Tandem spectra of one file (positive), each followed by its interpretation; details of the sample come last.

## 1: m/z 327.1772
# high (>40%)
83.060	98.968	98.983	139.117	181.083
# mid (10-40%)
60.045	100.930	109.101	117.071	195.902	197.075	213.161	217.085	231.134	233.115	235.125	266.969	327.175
Small ions: 109.101 C8H13+, 83.060 C4H7N2+. Formula: undetermined. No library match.

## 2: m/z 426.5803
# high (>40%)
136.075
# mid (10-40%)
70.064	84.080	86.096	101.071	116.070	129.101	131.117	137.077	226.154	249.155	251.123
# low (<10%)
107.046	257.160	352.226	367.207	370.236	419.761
Small ions: 116.070 C5H10NO2+, 101.071 C4H9N2O+, 86.096 C5H12N+, 84.080 C5H10N+. Formula: undetermined. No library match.

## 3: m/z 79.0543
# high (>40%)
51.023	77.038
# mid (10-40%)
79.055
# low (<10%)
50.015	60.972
Best ion formula, uncertain: C6H7+.

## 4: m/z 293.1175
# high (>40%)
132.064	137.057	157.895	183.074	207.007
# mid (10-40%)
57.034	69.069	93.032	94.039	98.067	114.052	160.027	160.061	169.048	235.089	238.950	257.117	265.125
Small ions: 160.061 C7H6N5+, 57.034 C3H5O+. Formula: undetermined. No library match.

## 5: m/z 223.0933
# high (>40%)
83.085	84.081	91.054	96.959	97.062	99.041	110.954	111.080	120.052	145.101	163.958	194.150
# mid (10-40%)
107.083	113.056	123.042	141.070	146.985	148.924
Small ions: 111.080 C7H11O+, 83.085 C6H11+. Formula: undetermined. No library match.

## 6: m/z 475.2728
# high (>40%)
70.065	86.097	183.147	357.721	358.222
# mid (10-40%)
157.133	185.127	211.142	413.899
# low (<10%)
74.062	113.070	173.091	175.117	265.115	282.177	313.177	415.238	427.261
Small ions: 173.091 C7H13N2O3+, 86.097 C5H12N+, 70.065 C4H8N+. Formula: undetermined. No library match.

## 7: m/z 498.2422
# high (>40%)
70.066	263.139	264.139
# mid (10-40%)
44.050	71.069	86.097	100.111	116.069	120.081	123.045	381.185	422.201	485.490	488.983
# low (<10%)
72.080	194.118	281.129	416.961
Small ions: 120.081 C8H10N+, 100.111 C6H14N+, 72.080 C4H10N+. Formula: undetermined. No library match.

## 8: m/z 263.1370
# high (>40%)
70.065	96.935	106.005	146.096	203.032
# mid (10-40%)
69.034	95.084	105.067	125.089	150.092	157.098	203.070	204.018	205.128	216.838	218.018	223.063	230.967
Small ions: 146.096 C10H12N+, 70.065 C4H8N+, 69.034 C4H5O+. Formula: undetermined. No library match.

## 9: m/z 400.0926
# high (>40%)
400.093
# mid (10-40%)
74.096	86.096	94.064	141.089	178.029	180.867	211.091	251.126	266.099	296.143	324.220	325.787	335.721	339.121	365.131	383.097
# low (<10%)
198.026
Small ions: 74.096 C4H12N+. Formula: undetermined. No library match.

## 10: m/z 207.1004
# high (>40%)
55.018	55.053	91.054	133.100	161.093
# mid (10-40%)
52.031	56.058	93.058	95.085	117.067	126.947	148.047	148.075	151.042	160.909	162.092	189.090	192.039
Losses from the precursor: H2O to 189.090, C2H2O3 to 133.100. Small ions: 95.085 C7H11+, 91.054 C7H7+. Formula: undetermined. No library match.

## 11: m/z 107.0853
# high (>40%)
65.039 [C5H5+ loss of C3H6]	72.937	77.039 [C6H5+ loss of C2H6]	91.054 [C7H7+ loss of CH4]
# mid (10-40%)
50.988	53.038 [C4H5+ loss of C4H6]	67.054 [C5H7+ loss of C3H4]	73.937	78.932	79.055	92.061	105.069
# low (<10%)
41.038 [C3H5+ loss of C5H6]	49.986	60.984	62.983	103.050
Best ion formula, uncertain: C8H11+. This spectrum alone may not be enough to confirm it. Estimated probability 0.76.

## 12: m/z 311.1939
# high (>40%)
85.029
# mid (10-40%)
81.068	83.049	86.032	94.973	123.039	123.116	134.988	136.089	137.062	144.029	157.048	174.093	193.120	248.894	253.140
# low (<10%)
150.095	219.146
Small ions: 123.116 C9H15+, 85.029 C4H5O2+, 83.049 C5H7O+. Formula: undetermined. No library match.

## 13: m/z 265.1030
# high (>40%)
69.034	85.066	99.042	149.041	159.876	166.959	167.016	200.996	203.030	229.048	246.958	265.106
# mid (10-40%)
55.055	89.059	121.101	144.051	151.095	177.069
Small ions: 121.101 C9H13+, 69.034 C4H5O+. Formula: undetermined. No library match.

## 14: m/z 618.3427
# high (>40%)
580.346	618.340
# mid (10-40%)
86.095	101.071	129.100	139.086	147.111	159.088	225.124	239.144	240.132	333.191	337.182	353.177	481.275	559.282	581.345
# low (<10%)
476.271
Small ions: 139.086 C7H11N2O+, 101.071 C4H9N2O+. Formula: undetermined. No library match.

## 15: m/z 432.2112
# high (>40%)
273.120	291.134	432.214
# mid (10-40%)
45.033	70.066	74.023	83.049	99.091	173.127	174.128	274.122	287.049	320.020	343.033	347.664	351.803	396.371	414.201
Losses from the precursor: H2O to 414.201. Small ions: 83.049 C5H7O+, 74.023 C2H4NO2+. Formula: undetermined. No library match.

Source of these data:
Sample origin: Homo sapiens
Mass spectrometer: 6545 Q-TOF LC/MS
Project: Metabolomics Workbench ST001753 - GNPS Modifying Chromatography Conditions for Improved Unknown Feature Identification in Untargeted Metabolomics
